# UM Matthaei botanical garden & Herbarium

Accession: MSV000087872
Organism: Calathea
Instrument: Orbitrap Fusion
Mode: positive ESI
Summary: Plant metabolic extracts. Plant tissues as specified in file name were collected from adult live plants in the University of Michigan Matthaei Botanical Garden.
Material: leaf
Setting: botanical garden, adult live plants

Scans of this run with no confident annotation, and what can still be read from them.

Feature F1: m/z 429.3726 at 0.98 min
strong (>30%): 429.372 [C29H49O2+ (precursor)] 165.091 [C10H13O2+]
medium (5-30%): 359.029 247.170 [C16H23O2+] 219.137 [C14H19O2+] 205.122 [C13H17O2+] 177.091 [C11H13O2+] 167.055 163.112 [C11H15O+] 91.058
Call: Tentative composition C29H49O2+.

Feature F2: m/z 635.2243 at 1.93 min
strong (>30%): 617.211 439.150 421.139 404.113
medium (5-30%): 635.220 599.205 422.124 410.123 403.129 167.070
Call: Losses from the precursor: H2O to 617.211, 2 H2O to 599.205. Ranked ion formulas (unconfirmed): C30H36FN2O12+ (97% of fragment height); C33H35N2O11+ (97% of fragment height). If right, neutral C30H35FN2O12, [M+H]+. If C30H36FN2O12+: peaks explained: 617.211 C30H34FN2O11+, 599.205 C30H32FN2O10+, 404.113 C20H19FNO7+, 403.129 C20H20FN2O6+, 167.070 C9H11O3+. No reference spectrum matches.

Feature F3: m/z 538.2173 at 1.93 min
strong (>30%): 376.139 [C19H22NO7+] 358.128 [C19H20NO6+] 341.102
medium (5-30%): 359.112 [C19H19O7+] 340.118 [C16H20O8+•] 323.090 315.122 313.107 154.086 [C8H12NO2+] 137.060 [C8H9O2+]
Call: Tentative composition C22H36NO14+. This scan alone may not settle the call.
